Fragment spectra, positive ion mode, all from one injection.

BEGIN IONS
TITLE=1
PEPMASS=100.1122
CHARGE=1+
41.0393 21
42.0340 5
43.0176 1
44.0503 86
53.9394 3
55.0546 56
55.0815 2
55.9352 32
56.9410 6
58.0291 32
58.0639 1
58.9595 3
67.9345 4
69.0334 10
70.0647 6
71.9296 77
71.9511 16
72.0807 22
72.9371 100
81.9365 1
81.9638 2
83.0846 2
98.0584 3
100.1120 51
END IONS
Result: Ion C6H14N+, likely [M+H]+ of C6H13N; structure open. tR 30.0 min.

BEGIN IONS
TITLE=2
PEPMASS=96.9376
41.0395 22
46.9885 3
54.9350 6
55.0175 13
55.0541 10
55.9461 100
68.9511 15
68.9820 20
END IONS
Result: Reads as inorganic or metal-containing ion. Confidence 0.80. tR 30.0 min.

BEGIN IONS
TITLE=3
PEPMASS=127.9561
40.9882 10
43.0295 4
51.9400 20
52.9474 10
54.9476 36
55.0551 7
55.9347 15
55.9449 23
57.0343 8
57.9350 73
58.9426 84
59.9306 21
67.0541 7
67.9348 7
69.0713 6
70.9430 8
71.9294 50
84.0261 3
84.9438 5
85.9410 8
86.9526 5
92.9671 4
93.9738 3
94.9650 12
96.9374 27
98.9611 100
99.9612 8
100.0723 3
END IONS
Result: Reads as inorganic or metal-containing ion. Confidence 0.80. tR 30.2 min.

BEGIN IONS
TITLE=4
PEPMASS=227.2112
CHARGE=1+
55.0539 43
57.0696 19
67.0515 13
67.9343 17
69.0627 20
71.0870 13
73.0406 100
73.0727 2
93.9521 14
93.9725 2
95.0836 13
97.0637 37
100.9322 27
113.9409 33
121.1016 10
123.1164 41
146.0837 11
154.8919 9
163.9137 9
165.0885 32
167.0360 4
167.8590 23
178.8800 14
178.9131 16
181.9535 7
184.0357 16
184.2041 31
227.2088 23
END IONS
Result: Best ion formula, uncertain: C13H27N2O+. Some main peaks are unassigned, so the spectrum may be mixed. tR 30.7 min.

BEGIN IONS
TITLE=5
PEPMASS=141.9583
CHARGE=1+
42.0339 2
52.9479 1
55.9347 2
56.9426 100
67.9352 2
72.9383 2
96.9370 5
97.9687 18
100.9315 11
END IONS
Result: Reads as inorganic or metal-containing ion. Confidence 0.80. tR 30.7 min.

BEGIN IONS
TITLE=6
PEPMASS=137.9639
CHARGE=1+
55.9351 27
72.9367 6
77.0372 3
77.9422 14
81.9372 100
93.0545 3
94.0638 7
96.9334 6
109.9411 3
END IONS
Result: Reads as inorganic or metal-containing ion. Confidence 0.80. tR 30.8 min.

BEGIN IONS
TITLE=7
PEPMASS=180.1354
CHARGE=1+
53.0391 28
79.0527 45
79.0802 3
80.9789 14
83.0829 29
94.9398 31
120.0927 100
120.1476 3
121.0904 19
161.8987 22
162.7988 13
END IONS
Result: Best ion formula, uncertain: C9H19NNaO+. This ion alone may not settle the call. Some main peaks are unassigned, so the spectrum may be mixed. tR 31.1 min.

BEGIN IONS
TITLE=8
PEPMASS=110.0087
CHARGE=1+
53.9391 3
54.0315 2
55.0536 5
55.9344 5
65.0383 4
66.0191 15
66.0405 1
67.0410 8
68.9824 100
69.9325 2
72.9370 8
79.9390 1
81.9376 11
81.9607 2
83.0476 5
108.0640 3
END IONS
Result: Reads as inorganic or metal-containing ion. Confidence 0.80. tR 31.1 min.

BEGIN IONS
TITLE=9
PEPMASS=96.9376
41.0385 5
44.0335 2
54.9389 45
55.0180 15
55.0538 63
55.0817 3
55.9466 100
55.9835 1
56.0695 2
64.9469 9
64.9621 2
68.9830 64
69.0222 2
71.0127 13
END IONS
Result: Formula: undetermined. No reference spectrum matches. tR 31.3 min.

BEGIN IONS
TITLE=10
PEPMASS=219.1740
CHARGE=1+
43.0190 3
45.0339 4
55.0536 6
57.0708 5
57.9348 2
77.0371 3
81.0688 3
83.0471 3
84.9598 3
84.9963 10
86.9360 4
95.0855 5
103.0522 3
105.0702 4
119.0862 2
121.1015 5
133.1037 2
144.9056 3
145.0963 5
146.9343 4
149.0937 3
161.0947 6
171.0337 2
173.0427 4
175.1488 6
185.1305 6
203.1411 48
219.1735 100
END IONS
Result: Composition C15H23O+; not identified further. tR 31.5 min.

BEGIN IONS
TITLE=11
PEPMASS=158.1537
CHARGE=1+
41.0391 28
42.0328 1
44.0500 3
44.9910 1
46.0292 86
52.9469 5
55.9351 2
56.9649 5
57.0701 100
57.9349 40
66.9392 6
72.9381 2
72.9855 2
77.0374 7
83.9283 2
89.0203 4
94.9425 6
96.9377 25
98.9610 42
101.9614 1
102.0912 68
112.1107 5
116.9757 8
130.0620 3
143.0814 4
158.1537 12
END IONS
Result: Ion C9H20NO+, likely [M+H]+ of C9H19NO; structure open. This scan alone may not settle the call. Confidence 0.90. tR 31.5 min.
Peak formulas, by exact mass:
- 158.1537 = C9H20NO+ precursor
- 102.0912 = C5H12NO+ (loss of C4H8)
- 57.0701 = C4H9+
- 46.0292 = CH4NO+
- 41.0391 = C3H5+
Ranked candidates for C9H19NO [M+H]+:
- N,N-dibutylformamide, CCCCN(C=O)CCCC (0.15)
- N,N-bis(2-methylpropyl)formamide, CC(C)CN(C=O)CC(C)C (0.06)
- something else (0.79)

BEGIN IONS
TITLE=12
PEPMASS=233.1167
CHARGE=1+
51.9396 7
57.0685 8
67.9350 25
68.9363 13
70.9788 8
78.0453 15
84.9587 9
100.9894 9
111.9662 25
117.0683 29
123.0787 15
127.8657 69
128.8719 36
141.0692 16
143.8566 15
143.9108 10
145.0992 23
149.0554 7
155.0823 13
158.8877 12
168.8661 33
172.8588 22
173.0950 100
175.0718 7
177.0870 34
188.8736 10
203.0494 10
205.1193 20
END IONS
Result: Composition C14H17O3+; not identified further. Some main peaks are unassigned, so the spectrum may be mixed. tR 31.6 min.

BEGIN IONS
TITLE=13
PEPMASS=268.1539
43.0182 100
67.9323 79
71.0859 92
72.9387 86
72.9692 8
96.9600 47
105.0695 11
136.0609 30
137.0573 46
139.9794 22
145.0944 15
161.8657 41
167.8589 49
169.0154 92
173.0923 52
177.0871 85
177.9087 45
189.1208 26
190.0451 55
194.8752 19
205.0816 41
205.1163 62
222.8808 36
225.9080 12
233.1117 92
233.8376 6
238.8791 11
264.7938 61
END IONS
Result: Best ion formula, uncertain: C14H22NO4+. Some main peaks are unassigned, so the spectrum may be mixed. tR 31.6 min.

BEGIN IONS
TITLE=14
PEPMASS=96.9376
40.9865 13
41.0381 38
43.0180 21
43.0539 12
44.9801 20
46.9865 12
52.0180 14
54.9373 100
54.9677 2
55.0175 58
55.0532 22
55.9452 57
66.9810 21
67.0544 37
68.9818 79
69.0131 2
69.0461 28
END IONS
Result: Formula: undetermined. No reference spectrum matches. tR 31.8 min.

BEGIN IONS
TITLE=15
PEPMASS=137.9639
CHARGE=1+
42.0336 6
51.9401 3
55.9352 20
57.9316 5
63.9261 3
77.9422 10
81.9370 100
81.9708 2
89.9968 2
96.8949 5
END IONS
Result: Reads as inorganic or metal-containing ion. Confidence 0.80. tR 31.8 min.

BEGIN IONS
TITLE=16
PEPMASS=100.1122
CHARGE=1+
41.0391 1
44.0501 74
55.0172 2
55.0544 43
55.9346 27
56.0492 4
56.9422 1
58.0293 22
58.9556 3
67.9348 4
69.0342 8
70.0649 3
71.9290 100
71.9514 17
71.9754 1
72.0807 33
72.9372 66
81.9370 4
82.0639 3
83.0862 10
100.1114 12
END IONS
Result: Ion C6H14N+, likely [M+H]+ of C6H13N; structure open. Some main peaks are unassigned, so the spectrum may be mixed. tR 31.8 min.

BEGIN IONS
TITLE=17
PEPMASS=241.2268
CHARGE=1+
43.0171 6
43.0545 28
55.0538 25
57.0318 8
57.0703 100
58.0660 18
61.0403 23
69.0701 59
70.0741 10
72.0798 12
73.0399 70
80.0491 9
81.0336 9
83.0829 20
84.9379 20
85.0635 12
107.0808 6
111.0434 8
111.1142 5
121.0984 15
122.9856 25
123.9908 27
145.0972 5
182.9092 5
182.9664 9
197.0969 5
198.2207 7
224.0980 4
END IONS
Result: Best ion formula, uncertain: C14H29N2O+. Confidence 0.54. tR 32.2 min.
Peak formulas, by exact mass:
- 198.2207 = C13H28N+ (loss of HNCO)
- 81.0336 = C5H5O+
- 80.0491 = C5H6N+
- 73.0399 = C2H5N2O+
- 72.0798 = C4H10N+
- 69.0701 = C5H9+
- 57.0703 = C4H9+
- 55.0538 = C4H7+
- 43.0545 = C3H7+
- 43.0171 = C2H3O+

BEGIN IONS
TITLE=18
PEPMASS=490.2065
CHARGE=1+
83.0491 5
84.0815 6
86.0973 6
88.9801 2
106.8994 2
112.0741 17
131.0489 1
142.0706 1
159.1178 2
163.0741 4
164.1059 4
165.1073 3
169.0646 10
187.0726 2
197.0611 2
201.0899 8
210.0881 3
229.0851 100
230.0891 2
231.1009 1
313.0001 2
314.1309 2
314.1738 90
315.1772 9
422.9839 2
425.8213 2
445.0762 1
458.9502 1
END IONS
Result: Ion C25H32NO9+, likely [M+H]+ of C25H31NO9; structure open. Confidence 0.87. tR 32.3 min.
Peak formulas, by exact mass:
- 314.1738 = C19H24NO3+
- 229.0851 = C14H13O3+
- 201.0899 = C13H13O2+
- 169.0646 = C12H9O+
- 84.0815 = C5H10N+
- 83.0491 = C5H7O+
Ranked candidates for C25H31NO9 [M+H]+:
- COc1cc(C=CC=CC=CC(=O)N2CCCCC2)ccc1OC1OC(C(=O)O)C(O)C(O)C1O (in silico) (0.15)
- something else (0.85)

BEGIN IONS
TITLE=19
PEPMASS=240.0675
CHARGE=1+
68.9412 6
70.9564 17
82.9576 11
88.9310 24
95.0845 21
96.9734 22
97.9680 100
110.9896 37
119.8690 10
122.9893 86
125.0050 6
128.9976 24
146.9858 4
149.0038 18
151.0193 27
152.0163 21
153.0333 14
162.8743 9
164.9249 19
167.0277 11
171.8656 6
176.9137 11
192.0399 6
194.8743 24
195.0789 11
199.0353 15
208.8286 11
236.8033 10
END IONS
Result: Neutral losses: C3H9NO2 to 149.0038. Small ions: 95.0845 C7H11+. Formula: undetermined. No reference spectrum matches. tR 32.4 min.

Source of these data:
Sample origin: Homo sapiens
Instrument: 6545 Q-TOF LC/MS
Project: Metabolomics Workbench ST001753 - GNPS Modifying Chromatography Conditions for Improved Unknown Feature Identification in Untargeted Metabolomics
